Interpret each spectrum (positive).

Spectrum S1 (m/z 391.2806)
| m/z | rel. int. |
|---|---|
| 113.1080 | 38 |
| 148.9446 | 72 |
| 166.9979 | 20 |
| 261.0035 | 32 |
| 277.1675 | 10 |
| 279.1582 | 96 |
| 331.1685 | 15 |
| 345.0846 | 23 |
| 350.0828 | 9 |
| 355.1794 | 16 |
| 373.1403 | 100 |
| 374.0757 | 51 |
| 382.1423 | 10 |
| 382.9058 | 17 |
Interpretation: Tentative composition C24H39O4+. Some main peaks are unassigned, so the spectrum may be mixed. Observed at 464 s.

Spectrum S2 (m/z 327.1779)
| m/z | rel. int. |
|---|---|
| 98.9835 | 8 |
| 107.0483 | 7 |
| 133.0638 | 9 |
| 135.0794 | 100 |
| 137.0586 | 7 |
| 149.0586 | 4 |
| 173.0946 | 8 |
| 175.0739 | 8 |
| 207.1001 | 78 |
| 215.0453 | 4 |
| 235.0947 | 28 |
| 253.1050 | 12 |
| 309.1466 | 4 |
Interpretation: C17H27O6+; most likely C17H26O6 as [M+H]+. No structure assigned. A better scan would help confirm this. Estimated probability 0.75. Observed at 545 s.
Annotated peaks: 253.1050 C13H17O5+ | 207.1001 C12H15O3+ | 175.0739 C11H11O2+ | 173.0946 C12H13O+ | 137.0586 C8H9O2+ | 135.0794 C9H11O+ | 133.0638 C9H9O+ | 107.0483 C7H7O+

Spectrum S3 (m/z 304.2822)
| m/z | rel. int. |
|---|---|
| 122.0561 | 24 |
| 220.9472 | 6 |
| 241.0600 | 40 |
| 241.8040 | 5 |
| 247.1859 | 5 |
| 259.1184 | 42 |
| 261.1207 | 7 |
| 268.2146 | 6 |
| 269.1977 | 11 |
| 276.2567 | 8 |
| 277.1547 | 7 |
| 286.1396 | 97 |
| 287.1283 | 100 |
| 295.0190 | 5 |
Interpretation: The ion is C17H38NO3+. A better scan would help confirm this. Some main peaks are unassigned, so the spectrum may be mixed. Observed at 476 s.

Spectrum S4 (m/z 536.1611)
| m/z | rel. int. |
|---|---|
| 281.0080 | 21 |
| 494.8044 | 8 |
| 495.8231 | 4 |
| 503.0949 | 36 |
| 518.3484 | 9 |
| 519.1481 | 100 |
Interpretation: Likely siloxane background ion. A better scan would help confirm this. Estimated probability 0.93. Observed at 407 s.

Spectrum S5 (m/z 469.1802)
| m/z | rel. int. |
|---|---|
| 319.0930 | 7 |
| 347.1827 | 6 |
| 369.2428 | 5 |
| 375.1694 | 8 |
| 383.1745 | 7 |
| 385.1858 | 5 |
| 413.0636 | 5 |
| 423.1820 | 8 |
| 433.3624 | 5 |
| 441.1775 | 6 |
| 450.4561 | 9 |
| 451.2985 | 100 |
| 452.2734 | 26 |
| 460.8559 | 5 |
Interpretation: Tentative composition C24H30NaO8+. A better scan would help confirm this. Some main peaks are unassigned, so the spectrum may be mixed. Observed at 539 s.

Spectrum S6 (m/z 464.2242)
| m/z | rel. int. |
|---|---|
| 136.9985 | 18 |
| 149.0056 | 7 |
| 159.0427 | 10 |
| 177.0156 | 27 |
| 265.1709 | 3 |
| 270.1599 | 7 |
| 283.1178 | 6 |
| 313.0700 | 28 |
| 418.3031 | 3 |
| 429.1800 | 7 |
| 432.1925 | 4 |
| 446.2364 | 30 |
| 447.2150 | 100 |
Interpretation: Tentative composition C24H34NO8+. A better scan would help confirm this. Some main peaks are unassigned, so the spectrum may be mixed. Observed at 518 s.

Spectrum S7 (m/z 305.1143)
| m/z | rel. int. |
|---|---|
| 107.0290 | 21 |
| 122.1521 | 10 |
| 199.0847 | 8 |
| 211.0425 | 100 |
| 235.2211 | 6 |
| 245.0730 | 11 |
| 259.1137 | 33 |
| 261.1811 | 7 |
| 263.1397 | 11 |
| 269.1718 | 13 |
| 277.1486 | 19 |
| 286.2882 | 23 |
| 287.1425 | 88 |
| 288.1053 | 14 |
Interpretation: The ion is C20H17O3+. A better scan would help confirm this. Observed at 557 s.

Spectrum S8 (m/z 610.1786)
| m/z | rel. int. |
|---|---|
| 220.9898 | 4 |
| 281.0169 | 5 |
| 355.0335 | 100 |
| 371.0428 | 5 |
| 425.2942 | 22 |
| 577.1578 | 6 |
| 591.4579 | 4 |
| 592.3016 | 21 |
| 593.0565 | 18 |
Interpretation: Likely siloxane background ion. A better scan would help confirm this. Estimated probability 0.93. Observed at 429 s.

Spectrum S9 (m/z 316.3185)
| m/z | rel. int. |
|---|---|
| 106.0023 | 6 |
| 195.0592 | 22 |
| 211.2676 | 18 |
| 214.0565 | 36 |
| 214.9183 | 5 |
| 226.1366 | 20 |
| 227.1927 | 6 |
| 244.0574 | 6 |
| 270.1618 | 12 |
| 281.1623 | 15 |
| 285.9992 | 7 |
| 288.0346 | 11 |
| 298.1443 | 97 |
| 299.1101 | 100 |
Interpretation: Tentative composition C19H42NO2+. Some main peaks are unassigned, so the spectrum may be mixed. Observed at 443 s.

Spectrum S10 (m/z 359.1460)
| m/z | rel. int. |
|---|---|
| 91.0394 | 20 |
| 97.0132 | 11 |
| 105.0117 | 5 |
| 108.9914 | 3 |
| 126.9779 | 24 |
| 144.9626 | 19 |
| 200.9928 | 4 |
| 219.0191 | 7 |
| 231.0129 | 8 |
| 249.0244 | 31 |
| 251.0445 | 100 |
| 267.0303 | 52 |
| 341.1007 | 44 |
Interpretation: Tentative composition C20H23O6+. A better scan would help confirm this. Some main peaks are unassigned, so the spectrum may be mixed. Observed at 490 s.

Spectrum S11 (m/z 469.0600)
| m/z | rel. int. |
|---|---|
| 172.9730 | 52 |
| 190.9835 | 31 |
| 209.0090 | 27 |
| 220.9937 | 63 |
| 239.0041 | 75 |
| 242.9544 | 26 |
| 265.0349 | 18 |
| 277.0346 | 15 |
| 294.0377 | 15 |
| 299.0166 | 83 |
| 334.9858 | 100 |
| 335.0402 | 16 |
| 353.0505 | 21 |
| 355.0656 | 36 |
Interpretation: Likely metal adduct ion. Estimated probability 0.51. Observed at 386 s.

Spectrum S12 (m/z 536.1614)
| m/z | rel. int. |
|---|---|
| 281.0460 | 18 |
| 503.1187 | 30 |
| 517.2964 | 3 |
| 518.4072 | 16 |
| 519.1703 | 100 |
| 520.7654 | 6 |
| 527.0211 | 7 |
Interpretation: Likely siloxane background ion. A better scan would help confirm this. Estimated probability 0.93. Observed at 473 s.

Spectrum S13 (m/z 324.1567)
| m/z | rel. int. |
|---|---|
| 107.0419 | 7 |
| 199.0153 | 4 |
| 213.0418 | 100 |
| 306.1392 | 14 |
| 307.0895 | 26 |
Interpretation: Tentative composition C20H22NO3+. A better scan would help confirm this. Observed at 522 s.

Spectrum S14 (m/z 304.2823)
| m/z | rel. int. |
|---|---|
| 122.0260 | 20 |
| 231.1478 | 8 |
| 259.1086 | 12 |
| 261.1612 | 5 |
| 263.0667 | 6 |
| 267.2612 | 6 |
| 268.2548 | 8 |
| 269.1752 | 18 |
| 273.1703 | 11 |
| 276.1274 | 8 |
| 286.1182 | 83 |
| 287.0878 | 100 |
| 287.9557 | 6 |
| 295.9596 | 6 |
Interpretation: The ion is C17H38NO3+. A better scan would help confirm this. Some main peaks are unassigned, so the spectrum may be mixed. Observed at 415 s.

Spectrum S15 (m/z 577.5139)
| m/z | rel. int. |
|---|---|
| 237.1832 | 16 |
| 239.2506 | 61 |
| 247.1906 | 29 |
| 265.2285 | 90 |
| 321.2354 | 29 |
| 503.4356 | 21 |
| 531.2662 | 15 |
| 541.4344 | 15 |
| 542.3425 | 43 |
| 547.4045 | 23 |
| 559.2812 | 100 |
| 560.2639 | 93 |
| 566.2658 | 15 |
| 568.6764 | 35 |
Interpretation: The ion is C37H69O4+. A better scan would help confirm this. Observed at 564 s.

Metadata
Source: Homo sapiens
Acquired on: LTQ Orbitrap Velos
Preparation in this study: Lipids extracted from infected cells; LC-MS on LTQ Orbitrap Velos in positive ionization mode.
Strain: 2B4
Dose: MOI 5
Treatment: icSARS-CoV delta ORF6 mutant infection
Method: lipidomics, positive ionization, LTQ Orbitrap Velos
Time: 48 h post-infection
Material: cells
Study: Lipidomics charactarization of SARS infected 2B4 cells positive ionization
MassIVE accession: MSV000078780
